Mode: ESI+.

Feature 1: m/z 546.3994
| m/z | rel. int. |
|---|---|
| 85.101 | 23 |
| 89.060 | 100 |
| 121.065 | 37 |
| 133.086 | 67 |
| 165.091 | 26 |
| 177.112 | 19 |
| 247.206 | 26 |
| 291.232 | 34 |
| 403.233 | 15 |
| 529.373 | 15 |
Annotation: Tentatively CCCCCCCCCc1ccc(OCCOCCOCCOCCOCCOCCOCCO)cc1 or a related isomer (C29H52O8, [M+NH4]+). Class: Benzene and substituted derivatives. Estimated probability 0.52. tR 643 s.
Peak formulas, by exact mass: 85.101 = C6H13+ | 121.065 = C8H9O+ | 165.091 = C10H13O2+ | 247.206 = C17H27O+ | 291.232 = C19H31O2+ | 403.233 = C20H35O8+ | 529.373 = C29H53O8+
Ranked candidates for C29H52O8 [M+NH4]+: CCCCCCCCCc1ccc(OCCOCCOCCOCCOCCOCCOCCO)cc1, p=0.22 | CCCCCCC(C)(C)c1ccc(OCCOCCOCCOCCOCCOCCOCCO)cc1, p=0.18 | other, p=0.60

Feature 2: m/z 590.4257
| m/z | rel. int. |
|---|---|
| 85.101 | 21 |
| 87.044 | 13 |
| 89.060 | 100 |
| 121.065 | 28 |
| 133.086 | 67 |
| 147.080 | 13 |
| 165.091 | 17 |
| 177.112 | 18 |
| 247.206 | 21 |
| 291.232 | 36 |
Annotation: Tentatively CCCCCCCCCc1ccc(OCCOCCOCCOCCOCCOCCOCCOCCO)cc1 or a related isomer (C31H56O9, [M+NH4]+). Class: Phenol ethers. Estimated probability 0.52. tR 643 s.
Peak formulas, by exact mass: 85.101 = C6H13+ | 87.044 = C4H7O2+ | 121.065 = C8H9O+ | 147.080 = C10H11O+ | 165.091 = C10H13O2+ | 247.206 = C17H27O+ | 291.232 = C19H31O2+
Ranked candidates for C31H56O9 [M+NH4]+: CCCCCCCCCc1ccc(OCCOCCOCCOCCOCCOCCOCCOCCO)cc1, p=0.30 | CCCCCCC(C)(C)c1ccc(OCCOCCOCCOCCOCCOCCOCCOCCO)cc1, p=0.20 | other, p=0.50

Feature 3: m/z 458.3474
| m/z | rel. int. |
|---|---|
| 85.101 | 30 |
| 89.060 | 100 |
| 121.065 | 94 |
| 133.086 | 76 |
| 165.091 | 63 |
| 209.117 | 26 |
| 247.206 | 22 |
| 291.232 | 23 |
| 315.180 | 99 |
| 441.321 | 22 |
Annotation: Tentatively CCCCCCCCCc1ccc(OCCOCCOCCOCCOCCO)cc1 or a related isomer (C25H44O6, [M+NH4]+). Class: Benzene and substituted derivatives. Estimated probability 0.51. tR 643 s.
Peak formulas, by exact mass: 85.101 = C6H13+ | 121.065 = C8H9O+ | 165.091 = C10H13O2+ | 209.117 = C12H17O3+ | 247.206 = C17H27O+ | 315.180 = C16H27O6+ | 441.321 = C25H45O6+
Ranked candidates for C25H44O6 [M+NH4]+: CCCCCCC(C)(C)c1ccc(OCCOCCOCCOCCOCCO)cc1, p=0.28 | CCCCCCCCCc1ccc(OCCOCCOCCOCCOCCO)cc1, p=0.14 | other, p=0.58

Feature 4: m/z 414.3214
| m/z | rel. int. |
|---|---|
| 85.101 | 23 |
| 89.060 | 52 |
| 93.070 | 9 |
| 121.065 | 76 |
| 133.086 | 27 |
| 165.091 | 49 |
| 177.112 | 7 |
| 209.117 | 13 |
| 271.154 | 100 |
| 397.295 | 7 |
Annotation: Likely formula C23H40O5 ([M+NH4]+, ion C23H44NO5+). Estimated probability 1.00. tR 644 s.
Peak formulas, by exact mass: 85.101 = C6H13+ | 93.070 = C7H9+ | 121.065 = C8H9O+ | 165.091 = C10H13O2+ | 209.117 = C12H17O3+ | 271.154 = C14H23O5+ | 397.295 = C23H41O5+
Ranked candidates for C23H40O5 [M+NH4]+: CCCCCCC(C)(C)c1ccc(OCCOCCOCCOCCO)cc1, p=0.30 | other, p=0.70

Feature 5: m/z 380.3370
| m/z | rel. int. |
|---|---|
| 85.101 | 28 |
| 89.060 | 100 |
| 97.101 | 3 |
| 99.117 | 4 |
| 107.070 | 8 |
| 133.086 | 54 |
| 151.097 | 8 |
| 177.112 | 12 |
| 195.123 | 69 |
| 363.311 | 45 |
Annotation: Likely 3,6,9,12-Tetraoxatetracosan-1-ol, CCCCCCCCCCCCOCCOCCOCCOCCO or a close isomer (C20H42O5, [M+NH4]+). Class: Organooxygen compounds. Estimated probability 0.83. tR 645 s.
Peak formulas, by exact mass: 85.101 = C6H13+ | 107.070 = C4H11O3+ | 151.097 = C6H15O4+ | 195.123 = C8H19O5+ | 363.311 = C20H43O5+
Ranked candidates for C20H42O5 [M+NH4]+: 3,6,9,12-Tetraoxatetracosan-1-ol, CCCCCCCCCCCCOCCOCCOCCOCCO, p=0.83 | 2-[2-[2-[2-(3-methylundecoxy)ethoxy]ethoxy]ethoxy]ethanol, CCCCCCCCC(C)CCOCCOCCOCCOCCO, p=0.06 | other, p=0.11

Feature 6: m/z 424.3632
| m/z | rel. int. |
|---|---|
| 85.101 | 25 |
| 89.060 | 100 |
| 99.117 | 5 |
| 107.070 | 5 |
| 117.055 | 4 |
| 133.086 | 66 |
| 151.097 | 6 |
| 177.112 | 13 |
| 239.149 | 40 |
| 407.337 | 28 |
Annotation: Likely Laureth-5, CCCCCCCCCCCCOCCOCCOCCOCCOCCO or a close isomer (C22H46O6, [M+NH4]+). Class: Organooxygen compounds. Estimated probability 0.82. tR 646 s.
Peak formulas, by exact mass: 85.101 = C6H13+ | 99.117 = C7H15+ | 107.070 = C4H11O3+ | 117.055 = C5H9O3+ | 151.097 = C6H15O4+ | 239.149 = C10H23O6+ | 407.337 = C22H47O6+
Ranked candidates for C22H46O6 [M+NH4]+: Laureth-5, CCCCCCCCCCCCOCCOCCOCCOCCOCCO, p=0.82 | other, p=0.18

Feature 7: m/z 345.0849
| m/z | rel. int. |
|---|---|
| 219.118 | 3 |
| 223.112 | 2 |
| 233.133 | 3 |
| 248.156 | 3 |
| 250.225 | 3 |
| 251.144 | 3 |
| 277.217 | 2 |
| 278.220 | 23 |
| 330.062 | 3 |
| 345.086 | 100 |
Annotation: Unassigned. tR 646 s.

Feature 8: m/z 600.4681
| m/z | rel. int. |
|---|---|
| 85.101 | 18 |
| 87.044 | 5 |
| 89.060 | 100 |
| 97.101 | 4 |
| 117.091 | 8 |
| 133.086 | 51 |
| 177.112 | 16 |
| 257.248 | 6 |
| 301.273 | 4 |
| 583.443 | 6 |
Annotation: Tentatively CCCCCCCCCCOCC(C)OCC(C)OCCOCCOCCOCCOCCOCCOCCO or a related isomer (C30H62O10, [M+NH4]+). Class: Organooxygen compounds. Estimated probability 0.50. tR 651 s.
Peak formulas, by exact mass: 85.101 = C6H13+ | 87.044 = C4H7O2+ | 89.060 = C4H9O2+ | 117.091 = C6H13O2+ | 133.086 = C6H13O3+ | 177.112 = C8H17O4+ | 257.248 = C16H33O2+ | 301.273 = C18H37O3+ | 583.443 = C30H63O10+
Ranked candidates for C30H62O10 [M+NH4]+: CCCCCCCCCCOCC(C)OCC(C)OCCOCCOCCOCCOCCOCCOCCO, p=0.50 | Polidocanol, CCCCCCCCCCCCOCCOCCOCCOCCOCCOCCOCCOCCOCCO, p=0.03 | other, p=0.47

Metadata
Source given for the study: environmental samples
Acquired on: Q Exactive
Material: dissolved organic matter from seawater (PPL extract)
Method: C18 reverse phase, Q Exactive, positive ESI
Extract: solid phase extraction (PPL), methanol
Data set: Lab ETNP 2017 and 2018
Keywords: DOM, marine metabolomes
